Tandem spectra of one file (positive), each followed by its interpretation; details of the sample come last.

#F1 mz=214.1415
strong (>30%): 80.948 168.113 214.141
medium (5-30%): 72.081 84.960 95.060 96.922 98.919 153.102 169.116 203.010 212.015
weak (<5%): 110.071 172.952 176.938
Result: Ion formula C9H21NNaO3+; adduct and structure open. Another ion of the same compound would help confirm this. Elutes at 0.3 min.

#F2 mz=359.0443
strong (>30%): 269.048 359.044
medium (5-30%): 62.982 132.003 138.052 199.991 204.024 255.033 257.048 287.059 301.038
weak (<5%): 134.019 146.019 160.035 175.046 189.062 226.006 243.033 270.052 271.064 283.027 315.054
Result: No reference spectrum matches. Formula candidates: C15H11N4O5S+ 0.50. If right, neutral C15H10N4O5S, [M+H]+. If C15H11N4O5S+: fragment formulas: 315.054 C14H11N4O3S+, 301.038 C13H9N4O3S+, 287.059 C13H11N4O2S+, 269.048 C13H9N4OS+, 257.048 C12H9N4OS+, 146.019 C3H4N3O4+. Elutes at 0.3 min.

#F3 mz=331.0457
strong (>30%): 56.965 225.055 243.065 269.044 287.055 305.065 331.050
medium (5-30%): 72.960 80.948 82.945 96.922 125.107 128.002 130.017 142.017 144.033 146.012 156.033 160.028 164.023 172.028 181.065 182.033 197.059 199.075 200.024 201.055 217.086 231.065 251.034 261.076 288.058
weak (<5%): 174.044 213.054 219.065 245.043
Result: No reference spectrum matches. No confident formula. Losses from the precursor: CO2 to 287.055. Fragments with one fitting formula: 125.107 C7H13N2+. Elutes at 0.3 min.

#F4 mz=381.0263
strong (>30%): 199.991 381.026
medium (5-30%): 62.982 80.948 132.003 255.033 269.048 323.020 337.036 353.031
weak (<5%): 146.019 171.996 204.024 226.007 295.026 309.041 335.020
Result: Ion formula probably C14H10ClF4N2O4+. Elutes at 0.3 min.
Ranked candidates for C14H9ClF4N2O4 [M+H]+: flufenpyr, Cc1c(C(F)(F)F)cnn(-c2cc(OCC(=O)O)c(Cl)cc2F)c1=O: 0.23; none of these: 0.77
Annotated peaks: m/z 255.033 C11H9ClFN2O2+; m/z 269.048 C12H9F2NO4+•; m/z 309.041 C12H10ClF4N2O+ loss of C2O3; m/z 323.020 C12H8ClF4N2O2+ loss of C2H2O2; m/z 335.020 C13H8ClF4N2O2+ loss of CH2O2; m/z 337.036 C13H10ClF4N2O2+ loss of CO2; m/z 353.031 C13H10ClF4N2O3+ loss of CO; m/z 381.026 precursor

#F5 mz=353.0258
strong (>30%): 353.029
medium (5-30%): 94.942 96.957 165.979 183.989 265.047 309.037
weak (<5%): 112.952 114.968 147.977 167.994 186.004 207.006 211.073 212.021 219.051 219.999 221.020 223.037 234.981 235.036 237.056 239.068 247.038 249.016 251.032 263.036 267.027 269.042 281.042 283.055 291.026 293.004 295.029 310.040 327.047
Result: Likely calcium adduct ion: CaC10H14N2O8Na+. Elutes at 0.3 min.

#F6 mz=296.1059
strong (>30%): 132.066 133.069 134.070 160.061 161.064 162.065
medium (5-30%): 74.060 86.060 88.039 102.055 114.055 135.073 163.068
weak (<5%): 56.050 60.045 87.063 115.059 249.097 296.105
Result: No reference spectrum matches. No confident formula. Fragments with one fitting formula: 132.066 C5H10NO3+, 114.055 C5H8NO2+, 102.055 C4H8NO2+, 88.039 C3H6NO2+, 86.060 C4H8NO+, 74.060 C3H8NO+. Elutes at 0.5 min.

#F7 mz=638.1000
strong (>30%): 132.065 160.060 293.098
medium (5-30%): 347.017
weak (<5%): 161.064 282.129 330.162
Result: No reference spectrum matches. Formula candidates: C18H30N3O18P2+ 0.10. Fragments with one fitting formula: 132.065 C5H10NO3+. Elutes at 0.4 min.

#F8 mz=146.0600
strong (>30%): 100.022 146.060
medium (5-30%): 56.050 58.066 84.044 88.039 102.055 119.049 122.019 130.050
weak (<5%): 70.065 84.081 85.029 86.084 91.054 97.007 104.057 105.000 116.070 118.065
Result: Ion formula probably C9H8NO+. May be an in-source fragment. Elutes at 0.5 min.

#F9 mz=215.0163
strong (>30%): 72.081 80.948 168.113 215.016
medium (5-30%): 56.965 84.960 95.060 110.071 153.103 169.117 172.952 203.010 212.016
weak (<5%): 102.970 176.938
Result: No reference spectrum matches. No confident formula. Elutes at 0.3 min.

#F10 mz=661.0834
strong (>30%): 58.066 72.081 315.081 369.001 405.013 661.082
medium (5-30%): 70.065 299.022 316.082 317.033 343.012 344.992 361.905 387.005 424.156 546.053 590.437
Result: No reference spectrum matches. No confident formula. Fragments with one fitting formula: 72.081 C4H10N+, 70.065 C4H8N+, 58.066 C3H8N+. Elutes at 0.4 min.

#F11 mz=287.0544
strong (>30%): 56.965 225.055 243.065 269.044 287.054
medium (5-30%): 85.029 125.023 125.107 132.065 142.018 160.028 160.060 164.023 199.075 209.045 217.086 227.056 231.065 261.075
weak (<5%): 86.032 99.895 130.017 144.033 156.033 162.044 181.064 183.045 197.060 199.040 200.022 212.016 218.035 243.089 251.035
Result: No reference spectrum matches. Formula candidates: C10H12ClN4O4+ 0.40. Losses from the precursor: H2O to 269.044, CO2 to 243.065. Fragments with one fitting formula: 160.060 C6H10NO4+, 132.065 C5H10NO3+, 125.023 C6H5O3+, 85.029 C4H5O2+. Elutes at 0.4 min.

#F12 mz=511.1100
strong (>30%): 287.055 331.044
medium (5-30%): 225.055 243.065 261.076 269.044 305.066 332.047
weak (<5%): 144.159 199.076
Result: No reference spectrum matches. Formula candidates: C22H23O14+ 0.48. Elutes at 0.4 min.

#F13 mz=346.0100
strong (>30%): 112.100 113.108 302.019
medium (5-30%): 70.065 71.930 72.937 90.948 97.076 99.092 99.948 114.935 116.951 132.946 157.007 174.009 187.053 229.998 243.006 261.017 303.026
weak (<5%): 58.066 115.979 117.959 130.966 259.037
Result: Likely iron adduct ion: FeC10H14N2O8+. Elutes at 0.6 min.

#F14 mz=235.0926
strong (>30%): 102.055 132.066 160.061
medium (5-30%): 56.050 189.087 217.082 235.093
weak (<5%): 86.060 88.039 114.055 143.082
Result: Likely Ethylenediaminetriacetic acid, O=C(O)CNCCN(CC(=O)O)CC(=O)O (C8H14N2O6, [M+H]+). Elutes at 0.4 min.
Ranked candidates for C8H14N2O6 [M+H]+: Ethylenediaminetriacetic acid, O=C(O)CNCCN(CC(=O)O)CC(=O)O: 0.71; none of these: 0.29
Annotated peaks: m/z 56.050 C3H6N+; m/z 102.055 C4H8NO2+ (*CCNCC(=O)O); m/z 132.066 C5H10NO3+; m/z 160.061 C6H10NO4+ (*CCN(CC(=O)O)CC(=O)O); m/z 189.087 C7H13N2O4+ loss of CH2O2; m/z 217.082 C8H13N2O5+ loss of H2O; m/z 235.093 precursor

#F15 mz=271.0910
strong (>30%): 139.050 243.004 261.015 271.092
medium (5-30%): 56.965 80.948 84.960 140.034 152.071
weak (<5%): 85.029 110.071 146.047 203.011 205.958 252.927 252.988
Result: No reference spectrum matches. No confident formula. Fragments with one fitting formula: 152.071 C8H10NO2+, 140.034 C6H6NO3+, 139.050 C6H7N2O2+. Elutes at 0.4 min.

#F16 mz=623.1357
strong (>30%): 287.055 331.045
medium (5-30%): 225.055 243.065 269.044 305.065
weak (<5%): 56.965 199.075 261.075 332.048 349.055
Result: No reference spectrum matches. Formula candidates: C29H28NaO14+ 0.22. Elutes at 0.4 min.

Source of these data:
Species: Homo sapiens
Instrument: Q Exactive
Extract: methanol-water (4:1)
Method: C18 positive mode Q Exactive
Material: blood plasma
Sampling clock time: 5:20
Clinical group: sleep deprivation
Time: Visit1
Data set: ONR Primary - Human-Plasma
Repository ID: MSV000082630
